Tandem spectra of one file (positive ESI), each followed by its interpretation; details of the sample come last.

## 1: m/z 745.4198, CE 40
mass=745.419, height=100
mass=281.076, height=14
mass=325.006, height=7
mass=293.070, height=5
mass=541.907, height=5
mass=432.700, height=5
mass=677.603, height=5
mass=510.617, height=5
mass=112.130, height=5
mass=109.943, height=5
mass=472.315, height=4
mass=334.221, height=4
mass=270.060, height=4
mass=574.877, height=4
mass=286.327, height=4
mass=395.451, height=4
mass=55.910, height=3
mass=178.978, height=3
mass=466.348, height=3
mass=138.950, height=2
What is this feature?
Ion formula probably C32H66NaO17+. Another ion of the same compound would help confirm this.

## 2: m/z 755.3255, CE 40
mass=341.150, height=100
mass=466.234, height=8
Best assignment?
Ion formula probably C38H52NaO14+. A better scan would help confirm this.

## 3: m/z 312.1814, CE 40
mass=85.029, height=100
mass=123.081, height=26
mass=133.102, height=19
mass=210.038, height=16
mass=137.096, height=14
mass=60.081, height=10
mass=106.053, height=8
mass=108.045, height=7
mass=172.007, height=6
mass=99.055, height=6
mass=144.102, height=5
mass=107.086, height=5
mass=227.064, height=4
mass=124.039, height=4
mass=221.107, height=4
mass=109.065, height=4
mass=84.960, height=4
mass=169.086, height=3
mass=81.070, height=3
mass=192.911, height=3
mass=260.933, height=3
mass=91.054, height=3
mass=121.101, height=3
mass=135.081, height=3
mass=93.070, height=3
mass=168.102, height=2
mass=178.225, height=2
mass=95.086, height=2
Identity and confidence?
Ranked ion formulas (unconfirmed): C16H26NO5+ 0.21. By mass alone: 144.102 C7H14NO2+, 137.096 C9H13O+, 133.102 C10H13+, 123.081 C8H11O+, 108.045 C6H6NO+, 99.055 C4H7N2O+, 85.029 C4H5O2+, 60.081 C3H10N+. Often a marker: 85.029 (the acylcarnitine marker); isomers are possible.

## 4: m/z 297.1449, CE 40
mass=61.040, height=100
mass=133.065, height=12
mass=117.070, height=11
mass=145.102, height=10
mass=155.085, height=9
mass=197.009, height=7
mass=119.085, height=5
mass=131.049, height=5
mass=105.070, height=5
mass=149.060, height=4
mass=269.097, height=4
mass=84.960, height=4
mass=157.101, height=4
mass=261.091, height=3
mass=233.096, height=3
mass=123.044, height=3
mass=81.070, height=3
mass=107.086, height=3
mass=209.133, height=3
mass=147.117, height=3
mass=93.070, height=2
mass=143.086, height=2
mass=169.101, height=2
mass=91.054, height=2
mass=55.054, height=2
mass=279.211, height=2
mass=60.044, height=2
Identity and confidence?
Ranked ion formulas (unconfirmed): C14H21N2O5+ 0.53. If right, neutral C14H20N2O5, [M+H]+. Assuming C14H21N2O5+: assigned ions: 155.085 C12H11+, 149.060 C9H9O2+, 145.102 C11H13+, 133.065 C9H9O+, 131.049 C9H7O+, 119.085 C9H11+, 117.070 C9H9+, 105.070 C8H9+.

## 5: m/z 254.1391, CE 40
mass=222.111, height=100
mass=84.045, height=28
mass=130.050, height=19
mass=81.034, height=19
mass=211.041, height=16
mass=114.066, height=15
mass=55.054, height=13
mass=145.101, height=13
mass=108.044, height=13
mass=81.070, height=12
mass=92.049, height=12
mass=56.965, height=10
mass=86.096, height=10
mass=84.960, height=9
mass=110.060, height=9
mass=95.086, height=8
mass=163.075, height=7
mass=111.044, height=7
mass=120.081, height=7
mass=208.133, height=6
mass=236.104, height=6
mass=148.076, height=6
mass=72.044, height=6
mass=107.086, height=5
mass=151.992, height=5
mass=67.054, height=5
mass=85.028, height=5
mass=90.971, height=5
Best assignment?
Ion formula probably C13H20NO4+. A better scan would help confirm this.

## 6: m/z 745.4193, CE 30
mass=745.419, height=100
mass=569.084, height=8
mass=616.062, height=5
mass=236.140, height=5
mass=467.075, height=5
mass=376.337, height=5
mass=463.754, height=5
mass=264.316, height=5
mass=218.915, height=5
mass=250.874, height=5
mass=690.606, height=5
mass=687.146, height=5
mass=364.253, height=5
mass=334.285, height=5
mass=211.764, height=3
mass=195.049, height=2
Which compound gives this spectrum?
Ion formula probably C32H66NaO17+. Another ion of the same compound would help confirm this.

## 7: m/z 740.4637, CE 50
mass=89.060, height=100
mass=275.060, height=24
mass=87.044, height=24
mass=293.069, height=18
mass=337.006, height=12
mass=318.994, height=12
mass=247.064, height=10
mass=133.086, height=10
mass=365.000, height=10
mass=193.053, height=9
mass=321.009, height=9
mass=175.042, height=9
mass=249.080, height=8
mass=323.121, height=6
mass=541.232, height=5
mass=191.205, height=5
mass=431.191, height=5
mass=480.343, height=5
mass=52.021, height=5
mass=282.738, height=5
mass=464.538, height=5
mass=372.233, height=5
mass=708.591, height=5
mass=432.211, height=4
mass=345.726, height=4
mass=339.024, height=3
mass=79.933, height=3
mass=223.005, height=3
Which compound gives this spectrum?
[M+NH4]+ of C32H66O17, probably HO-PEG16-OH, OCCOCCOCCOCCOCCOCCOCCOCCOCCOCCOCCOCCOCCOCCOCCOCCO. A better scan would help confirm this. Estimated probability 0.78.
Fragment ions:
- 372.233 = C26H30NO+
- 133.086 = C6H13O3+
- 89.060 = C4H9O2+
- 87.044 = C4H7O2+
Candidates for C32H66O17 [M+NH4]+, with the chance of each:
- HO-PEG16-OH, OCCOCCOCCOCCOCCOCCOCCOCCOCCOCCOCCOCCOCCOCCOCCOCCO, p=78%
- none of these, p=22%

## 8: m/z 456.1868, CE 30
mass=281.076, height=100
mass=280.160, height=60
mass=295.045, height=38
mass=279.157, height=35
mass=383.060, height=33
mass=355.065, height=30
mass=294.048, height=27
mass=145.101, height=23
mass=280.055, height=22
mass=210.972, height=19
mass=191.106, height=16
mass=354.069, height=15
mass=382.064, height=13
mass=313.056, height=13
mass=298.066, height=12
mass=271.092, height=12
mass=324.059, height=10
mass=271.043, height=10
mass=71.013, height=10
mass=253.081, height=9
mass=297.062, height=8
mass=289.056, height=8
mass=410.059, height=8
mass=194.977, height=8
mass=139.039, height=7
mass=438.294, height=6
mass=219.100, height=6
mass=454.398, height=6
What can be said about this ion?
By mass alone: 145.101 C11H13+, 71.013 C3H3O2+.

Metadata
Organism listed for the study: Homo sapiens
Title: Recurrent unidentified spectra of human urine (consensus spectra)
